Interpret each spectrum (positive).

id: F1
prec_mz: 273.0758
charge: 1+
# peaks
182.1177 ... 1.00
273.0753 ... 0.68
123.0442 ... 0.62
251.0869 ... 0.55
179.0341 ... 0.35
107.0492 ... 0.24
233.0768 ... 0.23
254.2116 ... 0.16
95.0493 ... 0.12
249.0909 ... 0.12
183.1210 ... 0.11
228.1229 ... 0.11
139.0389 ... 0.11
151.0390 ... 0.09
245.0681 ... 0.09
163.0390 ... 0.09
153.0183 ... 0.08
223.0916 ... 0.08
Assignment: Ion C15H13O5+, likely [M+H]+ of C15H12O5; structure open. Elutes at 2.8 min.

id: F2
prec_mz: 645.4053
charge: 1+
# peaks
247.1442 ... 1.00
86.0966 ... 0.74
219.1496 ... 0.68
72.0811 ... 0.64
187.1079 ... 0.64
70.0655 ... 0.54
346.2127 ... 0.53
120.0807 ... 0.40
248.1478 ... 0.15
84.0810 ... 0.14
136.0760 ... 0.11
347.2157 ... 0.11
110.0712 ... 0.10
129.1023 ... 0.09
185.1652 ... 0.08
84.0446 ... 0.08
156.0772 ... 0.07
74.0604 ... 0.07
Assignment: Small ions: 120.0807 C8H10N+, 110.0712 C5H8N3+, 86.0966 C5H12N+, 84.0810 C5H10N+, 84.0446 C4H6NO+, 74.0604 C3H8NO+, 72.0811 C4H10N+, 70.0655 C4H8N+. Possible markers: 120.0807 (phenylalanine immonium), 86.0966 (leucine or isoleucine immonium), 70.0655 (proline immonium). No confident formula. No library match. Elutes at 2.9 min.

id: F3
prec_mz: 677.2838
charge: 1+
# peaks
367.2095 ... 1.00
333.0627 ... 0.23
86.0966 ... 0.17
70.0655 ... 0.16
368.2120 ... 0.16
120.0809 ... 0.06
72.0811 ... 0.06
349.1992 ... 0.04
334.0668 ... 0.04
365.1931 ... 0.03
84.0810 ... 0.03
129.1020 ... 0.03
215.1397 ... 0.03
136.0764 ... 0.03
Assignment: Small ions: 120.0809 C8H10N+, 86.0966 C5H12N+, 72.0811 C4H10N+, 70.0655 C4H8N+. Possible markers: 86.0966 (leucine or isoleucine immonium), 70.0655 (proline immonium). No confident formula. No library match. Elutes at 3.2 min.

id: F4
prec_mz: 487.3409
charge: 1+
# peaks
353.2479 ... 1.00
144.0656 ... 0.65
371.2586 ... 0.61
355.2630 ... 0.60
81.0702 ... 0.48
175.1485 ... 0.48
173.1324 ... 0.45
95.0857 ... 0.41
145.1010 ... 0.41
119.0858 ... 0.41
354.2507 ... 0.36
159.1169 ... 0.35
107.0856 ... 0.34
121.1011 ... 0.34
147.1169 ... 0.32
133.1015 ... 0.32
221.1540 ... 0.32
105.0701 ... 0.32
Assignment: Small ions: 173.1324 C13H17+, 159.1169 C12H15+, 147.1169 C11H15+, 145.1010 C11H13+, 144.0656 C6H10NO3+, 133.1015 C10H13+, 121.1011 C9H13+, 119.0858 C9H11+, 107.0856 C8H11+, 105.0701 C8H9+, 95.0857 C7H11+, 81.0702 C6H9+. No confident formula. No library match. Elutes at 3.7 min.

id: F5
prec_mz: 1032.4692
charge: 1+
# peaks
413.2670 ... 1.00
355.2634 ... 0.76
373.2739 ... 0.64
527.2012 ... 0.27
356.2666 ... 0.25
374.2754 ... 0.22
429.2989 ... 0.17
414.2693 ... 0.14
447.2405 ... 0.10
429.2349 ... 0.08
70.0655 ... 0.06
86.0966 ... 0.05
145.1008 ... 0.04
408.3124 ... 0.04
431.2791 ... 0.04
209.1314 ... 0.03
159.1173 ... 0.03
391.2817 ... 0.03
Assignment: Small ions: 86.0966 C5H12N+, 70.0655 C4H8N+. No confident formula. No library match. Elutes at 3.8 min.

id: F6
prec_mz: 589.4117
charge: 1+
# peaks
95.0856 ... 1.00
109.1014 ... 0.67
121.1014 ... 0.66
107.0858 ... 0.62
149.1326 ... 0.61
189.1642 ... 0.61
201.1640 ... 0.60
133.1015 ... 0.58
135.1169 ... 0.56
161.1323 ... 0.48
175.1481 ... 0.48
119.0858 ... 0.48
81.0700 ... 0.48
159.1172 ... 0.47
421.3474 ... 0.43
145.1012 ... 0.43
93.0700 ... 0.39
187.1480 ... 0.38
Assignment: Small ions: 161.1323 C12H17+, 159.1172 C12H15+, 149.1326 C11H17+, 145.1012 C11H13+, 135.1169 C10H15+, 133.1015 C10H13+, 121.1014 C9H13+, 119.0858 C9H11+, 109.1014 C8H13+, 107.0858 C8H11+, 95.0856 C7H11+, 93.0700 C7H9+, 81.0700 C6H9+. No confident formula. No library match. Elutes at 4.2 min.

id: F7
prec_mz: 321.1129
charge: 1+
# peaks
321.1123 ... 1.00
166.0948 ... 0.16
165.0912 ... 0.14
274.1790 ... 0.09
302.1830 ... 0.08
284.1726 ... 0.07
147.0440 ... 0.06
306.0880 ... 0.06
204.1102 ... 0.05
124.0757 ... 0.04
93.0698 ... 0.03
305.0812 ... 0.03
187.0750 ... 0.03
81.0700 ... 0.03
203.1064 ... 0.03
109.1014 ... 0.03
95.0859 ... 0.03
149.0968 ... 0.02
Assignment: Small ions: 149.0968 C10H13O+, 109.1014 C8H13+, 95.0859 C7H11+, 93.0698 C7H9+, 81.0700 C6H9+. No confident formula. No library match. Elutes at 4.3 min.

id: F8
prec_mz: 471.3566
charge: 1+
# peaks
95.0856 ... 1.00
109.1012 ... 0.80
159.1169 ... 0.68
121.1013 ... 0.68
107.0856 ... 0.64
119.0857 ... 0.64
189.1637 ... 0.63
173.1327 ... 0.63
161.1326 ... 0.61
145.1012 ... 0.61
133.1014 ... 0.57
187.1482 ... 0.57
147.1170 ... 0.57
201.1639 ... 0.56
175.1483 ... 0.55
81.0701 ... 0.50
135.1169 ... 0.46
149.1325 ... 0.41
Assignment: Small ions: 173.1327 C13H17+, 161.1326 C12H17+, 159.1169 C12H15+, 149.1325 C11H17+, 147.1170 C11H15+, 145.1012 C11H13+, 135.1169 C10H15+, 133.1014 C10H13+, 121.1013 C9H13+, 119.0857 C9H11+, 109.1012 C8H13+, 107.0856 C8H11+, 95.0856 C7H11+, 81.0701 C6H9+. Formula candidates: C29H47N2O3+ 0.18. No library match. Elutes at 4.4 min.

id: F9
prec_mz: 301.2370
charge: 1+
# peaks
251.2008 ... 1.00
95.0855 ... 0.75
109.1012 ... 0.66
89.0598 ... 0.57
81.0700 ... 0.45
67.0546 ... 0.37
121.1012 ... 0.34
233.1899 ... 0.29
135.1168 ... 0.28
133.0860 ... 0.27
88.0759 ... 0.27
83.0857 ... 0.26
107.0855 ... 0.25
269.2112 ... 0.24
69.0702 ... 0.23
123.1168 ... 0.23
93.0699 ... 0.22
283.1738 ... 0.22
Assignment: Precursor loses CH4O to 269.2112. Small ions: 123.1168 C9H15+, 109.1012 C8H13+, 95.0855 C7H11+, 93.0699 C7H9+, 89.0598 C4H9O2+, 88.0759 C4H10NO+, 83.0857 C6H11+, 81.0700 C6H9+, 69.0702 C5H9+, 67.0546 C5H7+. Possible markers: 89.0598 (polyethylene glycol unit). No confident formula. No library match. Elutes at 4.9 min.

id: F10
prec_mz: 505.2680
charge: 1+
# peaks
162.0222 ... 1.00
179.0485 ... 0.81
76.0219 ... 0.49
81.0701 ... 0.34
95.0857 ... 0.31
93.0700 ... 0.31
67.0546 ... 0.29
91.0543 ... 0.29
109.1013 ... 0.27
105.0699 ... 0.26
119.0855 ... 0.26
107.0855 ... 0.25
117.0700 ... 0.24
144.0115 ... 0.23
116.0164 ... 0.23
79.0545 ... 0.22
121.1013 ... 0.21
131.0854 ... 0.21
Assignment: Small ions: 131.0854 C10H11+, 121.1013 C9H13+, 119.0855 C9H11+, 117.0700 C9H9+, 109.1013 C8H13+, 107.0855 C8H11+, 105.0699 C8H9+, 95.0857 C7H11+, 93.0700 C7H9+, 91.0543 C7H7+, 81.0701 C6H9+, 79.0545 C6H7+, 67.0546 C5H7+. Possible markers: 91.0543 (benzyl or tropylium). No confident formula. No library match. Elutes at 4.9 min.

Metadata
Organism or sample type: Mus musculus
Acquired on: Q Exactive
This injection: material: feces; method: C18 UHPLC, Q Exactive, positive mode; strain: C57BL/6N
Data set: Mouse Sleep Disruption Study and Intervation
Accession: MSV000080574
